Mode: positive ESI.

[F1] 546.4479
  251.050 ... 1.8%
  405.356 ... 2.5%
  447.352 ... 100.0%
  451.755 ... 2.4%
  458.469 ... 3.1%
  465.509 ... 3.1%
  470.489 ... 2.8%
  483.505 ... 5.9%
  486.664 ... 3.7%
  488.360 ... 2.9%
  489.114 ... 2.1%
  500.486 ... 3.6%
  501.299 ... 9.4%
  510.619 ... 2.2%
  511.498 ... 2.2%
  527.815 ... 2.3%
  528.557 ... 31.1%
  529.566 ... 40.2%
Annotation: Best ion formula, uncertain: C34H60NO4+. tR 52.3 min.

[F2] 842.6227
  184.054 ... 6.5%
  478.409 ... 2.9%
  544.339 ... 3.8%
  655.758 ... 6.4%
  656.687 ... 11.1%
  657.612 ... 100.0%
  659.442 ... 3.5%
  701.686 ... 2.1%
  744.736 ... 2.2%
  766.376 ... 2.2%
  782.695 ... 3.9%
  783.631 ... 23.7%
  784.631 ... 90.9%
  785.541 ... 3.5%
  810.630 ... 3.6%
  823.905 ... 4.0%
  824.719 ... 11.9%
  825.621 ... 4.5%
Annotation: Best ion formula, uncertain: C47H89NO9P+. tR 49.5 min.

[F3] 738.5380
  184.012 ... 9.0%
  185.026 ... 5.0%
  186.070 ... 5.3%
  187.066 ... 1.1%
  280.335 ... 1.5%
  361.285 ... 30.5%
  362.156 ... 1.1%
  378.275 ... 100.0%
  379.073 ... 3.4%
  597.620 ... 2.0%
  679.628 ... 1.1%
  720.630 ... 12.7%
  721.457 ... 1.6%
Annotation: Best ion formula, uncertain: C42H77NO7P+. Estimated probability 0.65. tR 55.1 min.

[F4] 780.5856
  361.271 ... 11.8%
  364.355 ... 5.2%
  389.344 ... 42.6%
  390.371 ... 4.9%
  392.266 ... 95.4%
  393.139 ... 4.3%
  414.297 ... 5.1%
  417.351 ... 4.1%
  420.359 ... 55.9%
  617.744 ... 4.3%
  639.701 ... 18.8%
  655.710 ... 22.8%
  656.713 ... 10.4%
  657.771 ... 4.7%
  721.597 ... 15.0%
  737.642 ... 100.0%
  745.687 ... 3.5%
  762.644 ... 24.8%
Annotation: Fragments: 420.359 C23H51NO3P+, 361.271 C23H37O3+. Best ion formula, uncertain: C45H83NO7P+. tR 62.1 min.

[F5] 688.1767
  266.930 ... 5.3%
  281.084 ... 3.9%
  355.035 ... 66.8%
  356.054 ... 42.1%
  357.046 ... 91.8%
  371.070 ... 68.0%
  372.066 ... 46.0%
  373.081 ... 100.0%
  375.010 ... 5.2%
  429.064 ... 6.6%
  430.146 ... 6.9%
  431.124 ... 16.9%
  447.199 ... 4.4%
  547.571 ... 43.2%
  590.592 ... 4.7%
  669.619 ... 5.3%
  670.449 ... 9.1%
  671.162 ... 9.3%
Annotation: Likely siloxane background ion. This scan alone may not settle the call. Estimated probability 0.93. tR 46.6 min.

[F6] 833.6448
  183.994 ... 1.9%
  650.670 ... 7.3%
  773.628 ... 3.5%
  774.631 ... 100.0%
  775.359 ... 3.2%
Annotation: C47H91N2NaO6P+; most likely C47H91N2O6P as [M+Na]+. No structure assigned. Likely class: Sphingolipids. This scan alone may not settle the call. Estimated probability 0.92. tR 58.7 min.

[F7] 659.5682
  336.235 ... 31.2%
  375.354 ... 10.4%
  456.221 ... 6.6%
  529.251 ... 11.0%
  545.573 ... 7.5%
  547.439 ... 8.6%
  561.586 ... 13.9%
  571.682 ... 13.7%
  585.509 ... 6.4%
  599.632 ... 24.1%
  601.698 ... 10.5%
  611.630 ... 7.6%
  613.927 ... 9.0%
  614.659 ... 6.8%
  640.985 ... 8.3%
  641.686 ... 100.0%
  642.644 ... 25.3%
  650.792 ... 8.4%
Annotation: Likely inorganic or metal-containing ion. Estimated probability 0.65. tR 59.5 min.

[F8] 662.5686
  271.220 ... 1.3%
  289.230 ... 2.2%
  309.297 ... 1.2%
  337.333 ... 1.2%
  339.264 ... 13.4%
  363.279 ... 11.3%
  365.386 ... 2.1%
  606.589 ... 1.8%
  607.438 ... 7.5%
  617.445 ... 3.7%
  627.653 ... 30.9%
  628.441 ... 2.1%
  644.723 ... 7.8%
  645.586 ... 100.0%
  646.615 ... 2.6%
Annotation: The ion is C41H76NO5+. This scan alone may not settle the call. Some main peaks are unassigned, so the spectrum may be mixed. tR 57.8 min.

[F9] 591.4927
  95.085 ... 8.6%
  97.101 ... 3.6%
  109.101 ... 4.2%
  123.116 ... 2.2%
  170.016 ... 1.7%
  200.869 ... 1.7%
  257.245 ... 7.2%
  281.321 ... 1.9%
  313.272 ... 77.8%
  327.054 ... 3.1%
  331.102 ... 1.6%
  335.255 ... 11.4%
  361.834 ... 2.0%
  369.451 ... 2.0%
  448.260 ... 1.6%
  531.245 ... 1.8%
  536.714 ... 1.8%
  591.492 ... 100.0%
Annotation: Best ion formula, uncertain: C35H68NaO5+. tR 58.4 min.

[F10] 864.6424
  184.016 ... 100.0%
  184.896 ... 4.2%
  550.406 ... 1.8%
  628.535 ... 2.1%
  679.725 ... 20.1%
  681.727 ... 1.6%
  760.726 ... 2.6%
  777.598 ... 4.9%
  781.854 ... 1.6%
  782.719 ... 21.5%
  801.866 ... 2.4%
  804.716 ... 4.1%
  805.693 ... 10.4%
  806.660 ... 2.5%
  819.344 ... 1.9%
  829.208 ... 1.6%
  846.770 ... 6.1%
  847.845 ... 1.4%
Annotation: Tentatively the lipid PC 42:5 (C50H90NO8P, [M+H]+). Estimated probability 0.50. tR 57.7 min.

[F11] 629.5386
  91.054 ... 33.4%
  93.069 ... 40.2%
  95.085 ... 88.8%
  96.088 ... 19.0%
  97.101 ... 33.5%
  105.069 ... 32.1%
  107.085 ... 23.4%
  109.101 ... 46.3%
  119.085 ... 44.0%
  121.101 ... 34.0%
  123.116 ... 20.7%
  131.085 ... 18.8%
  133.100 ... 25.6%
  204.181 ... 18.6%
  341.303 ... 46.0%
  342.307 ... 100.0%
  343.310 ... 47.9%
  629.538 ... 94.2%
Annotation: Small ions: 121.101 C9H13+, 119.085 C9H11+, 109.101 C8H13+, 95.085 C7H11+, 93.069 C7H9+. tR 44.9 min.

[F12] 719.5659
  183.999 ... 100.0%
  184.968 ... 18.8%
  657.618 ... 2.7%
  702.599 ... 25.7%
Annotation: Tentatively the lipid PE O-34:2 (C39H76NO7P, [M+NH4]+). Estimated probability 0.53. tR 45.2 min.

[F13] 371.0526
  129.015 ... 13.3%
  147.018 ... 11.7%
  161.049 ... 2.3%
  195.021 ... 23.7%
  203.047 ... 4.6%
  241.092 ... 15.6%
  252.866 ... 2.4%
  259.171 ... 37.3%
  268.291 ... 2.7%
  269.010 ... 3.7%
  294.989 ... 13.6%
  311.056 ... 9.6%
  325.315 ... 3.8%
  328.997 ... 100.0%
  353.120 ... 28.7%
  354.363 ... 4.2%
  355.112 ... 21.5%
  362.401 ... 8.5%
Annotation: Likely metal adduct ion. This scan alone may not settle the call. Estimated probability 0.73. tR 47.8 min.

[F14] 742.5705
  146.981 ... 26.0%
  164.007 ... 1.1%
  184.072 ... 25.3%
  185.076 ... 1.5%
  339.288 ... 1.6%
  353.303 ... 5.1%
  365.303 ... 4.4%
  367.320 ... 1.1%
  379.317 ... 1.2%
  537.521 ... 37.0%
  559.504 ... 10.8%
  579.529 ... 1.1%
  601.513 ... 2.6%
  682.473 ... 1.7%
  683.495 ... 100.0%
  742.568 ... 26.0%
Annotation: Best ion formula, uncertain: C40H82NNaO7P+. Estimated probability 0.71. tR 57.9 min.

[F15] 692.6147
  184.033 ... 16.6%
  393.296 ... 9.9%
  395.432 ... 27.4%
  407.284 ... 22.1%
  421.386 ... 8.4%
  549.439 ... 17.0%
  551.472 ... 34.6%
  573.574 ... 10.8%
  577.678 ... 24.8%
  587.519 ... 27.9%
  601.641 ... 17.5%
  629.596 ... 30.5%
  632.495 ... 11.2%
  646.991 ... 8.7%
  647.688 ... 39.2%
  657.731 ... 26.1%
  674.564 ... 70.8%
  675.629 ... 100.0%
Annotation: Best ion formula, uncertain: C43H82NO5+. Some main peaks are unassigned, so the spectrum may be mixed. tR 60.4 min.

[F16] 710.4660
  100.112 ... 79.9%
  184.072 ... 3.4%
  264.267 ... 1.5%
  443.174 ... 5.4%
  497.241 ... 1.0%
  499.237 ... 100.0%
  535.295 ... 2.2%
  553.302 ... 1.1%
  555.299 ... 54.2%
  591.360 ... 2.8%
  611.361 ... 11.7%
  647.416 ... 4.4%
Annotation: Small ions: 100.112 C6H14N+. Formula candidates: C35H68NO13+ 0.18. tR 41.7 min.

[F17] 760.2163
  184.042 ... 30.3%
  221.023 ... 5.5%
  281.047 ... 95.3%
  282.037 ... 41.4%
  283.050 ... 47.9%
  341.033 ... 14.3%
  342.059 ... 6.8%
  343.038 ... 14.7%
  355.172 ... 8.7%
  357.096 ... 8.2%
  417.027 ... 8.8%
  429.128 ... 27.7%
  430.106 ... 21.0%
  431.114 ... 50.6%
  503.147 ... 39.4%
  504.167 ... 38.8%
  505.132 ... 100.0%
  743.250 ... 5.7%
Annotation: Likely siloxane background ion. This scan alone may not settle the call. Estimated probability 0.93. tR 61.5 min.

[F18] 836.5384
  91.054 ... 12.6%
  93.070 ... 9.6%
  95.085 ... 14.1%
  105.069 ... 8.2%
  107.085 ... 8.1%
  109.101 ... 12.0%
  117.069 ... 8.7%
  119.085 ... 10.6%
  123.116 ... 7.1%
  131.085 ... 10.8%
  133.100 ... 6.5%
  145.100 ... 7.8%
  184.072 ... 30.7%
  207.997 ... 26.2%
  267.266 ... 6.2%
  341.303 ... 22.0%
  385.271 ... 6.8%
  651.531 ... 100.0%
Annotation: The ion is C46H79NO10P+. Likely class: Glycerophospholipids. Estimated probability 1.00. tR 45.9 min.

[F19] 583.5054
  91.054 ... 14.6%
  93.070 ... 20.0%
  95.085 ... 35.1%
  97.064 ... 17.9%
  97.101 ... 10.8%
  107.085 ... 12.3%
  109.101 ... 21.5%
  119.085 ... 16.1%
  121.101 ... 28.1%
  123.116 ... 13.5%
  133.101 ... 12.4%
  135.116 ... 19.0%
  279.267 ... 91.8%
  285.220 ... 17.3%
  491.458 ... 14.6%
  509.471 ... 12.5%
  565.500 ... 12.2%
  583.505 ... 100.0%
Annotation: Fragment formulas: 279.267 C19H35O+, 95.085 C7H11+. Best ion formula, uncertain: C39H67O3+. Estimated probability 0.51. tR 42.6 min.

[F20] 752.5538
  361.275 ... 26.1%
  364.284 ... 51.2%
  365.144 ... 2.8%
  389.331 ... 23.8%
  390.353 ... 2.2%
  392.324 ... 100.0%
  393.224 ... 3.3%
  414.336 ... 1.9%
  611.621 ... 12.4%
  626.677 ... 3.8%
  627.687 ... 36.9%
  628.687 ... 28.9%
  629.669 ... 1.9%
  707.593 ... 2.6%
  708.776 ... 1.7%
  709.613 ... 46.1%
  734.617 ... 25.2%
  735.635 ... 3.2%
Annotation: Best ion formula, uncertain: C43H79NO7P+. tR 61.0 min.

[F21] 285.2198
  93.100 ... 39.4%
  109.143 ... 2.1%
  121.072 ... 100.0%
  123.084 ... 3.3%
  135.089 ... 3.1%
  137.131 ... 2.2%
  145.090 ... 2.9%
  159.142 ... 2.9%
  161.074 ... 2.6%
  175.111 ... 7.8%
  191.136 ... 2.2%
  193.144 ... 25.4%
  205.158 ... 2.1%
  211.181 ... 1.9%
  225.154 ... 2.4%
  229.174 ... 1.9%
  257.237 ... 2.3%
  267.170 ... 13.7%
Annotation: The ion is C20H29O+. This scan alone may not settle the call. Some main peaks are unassigned, so the spectrum may be mixed. tR 58.5 min.

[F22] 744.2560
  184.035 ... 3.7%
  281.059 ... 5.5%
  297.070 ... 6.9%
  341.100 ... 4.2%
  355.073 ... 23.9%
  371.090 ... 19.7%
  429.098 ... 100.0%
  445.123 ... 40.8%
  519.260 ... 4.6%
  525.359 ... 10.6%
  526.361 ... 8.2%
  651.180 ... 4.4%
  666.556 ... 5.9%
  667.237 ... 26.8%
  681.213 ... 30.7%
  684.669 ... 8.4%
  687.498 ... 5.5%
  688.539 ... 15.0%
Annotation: Formula candidates: C35H42N3O15+ 0.09. tR 44.3 min.

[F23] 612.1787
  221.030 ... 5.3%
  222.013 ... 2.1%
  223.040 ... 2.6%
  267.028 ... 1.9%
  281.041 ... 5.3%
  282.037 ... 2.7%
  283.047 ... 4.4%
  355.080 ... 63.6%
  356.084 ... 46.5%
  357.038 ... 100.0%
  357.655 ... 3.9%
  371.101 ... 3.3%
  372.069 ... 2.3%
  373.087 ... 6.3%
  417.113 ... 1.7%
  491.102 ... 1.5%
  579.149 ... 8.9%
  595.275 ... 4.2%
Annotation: Formula candidates: C29H30N3O12+ 0.11. tR 56.0 min.

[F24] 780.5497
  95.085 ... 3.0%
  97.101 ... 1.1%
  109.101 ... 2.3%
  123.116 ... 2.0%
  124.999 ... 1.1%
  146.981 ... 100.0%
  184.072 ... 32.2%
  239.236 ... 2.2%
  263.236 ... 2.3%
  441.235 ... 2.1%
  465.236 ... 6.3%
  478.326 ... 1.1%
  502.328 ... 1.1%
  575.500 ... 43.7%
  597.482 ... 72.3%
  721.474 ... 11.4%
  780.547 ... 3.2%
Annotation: Peaks explained: 721.474 C39H71NaO8P+, 465.236 C23H39NaO6P+, 146.981 C2H5NaO4P+. C42H80NNaO8P+; most likely C42H80NO8P as [M+Na]+. No structure assigned. Estimated probability 0.83. tR 51.4 min.

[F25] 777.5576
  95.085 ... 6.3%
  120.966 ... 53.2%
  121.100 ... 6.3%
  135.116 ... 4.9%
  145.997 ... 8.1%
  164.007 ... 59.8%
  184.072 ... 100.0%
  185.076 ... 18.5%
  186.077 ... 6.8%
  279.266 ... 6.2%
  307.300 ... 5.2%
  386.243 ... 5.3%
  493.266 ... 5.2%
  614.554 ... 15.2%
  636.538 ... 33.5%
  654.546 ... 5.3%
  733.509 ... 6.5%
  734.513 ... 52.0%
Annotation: Best ion formula, uncertain: C45H79NO7P+. What was isolated is the M+1 isotope of that ion. tR 57.5 min.

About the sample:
Sample origin: Mus musculus
MS platform: LTQ Orbitrap Velos Pro
Preparation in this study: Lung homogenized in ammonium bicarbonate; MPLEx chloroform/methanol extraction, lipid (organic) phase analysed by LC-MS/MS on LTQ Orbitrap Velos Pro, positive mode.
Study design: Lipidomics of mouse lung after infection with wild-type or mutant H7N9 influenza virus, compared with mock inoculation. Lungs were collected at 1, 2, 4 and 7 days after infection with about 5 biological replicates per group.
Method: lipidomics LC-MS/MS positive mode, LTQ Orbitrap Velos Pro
Time: 1 days
Material: lung
Dataset: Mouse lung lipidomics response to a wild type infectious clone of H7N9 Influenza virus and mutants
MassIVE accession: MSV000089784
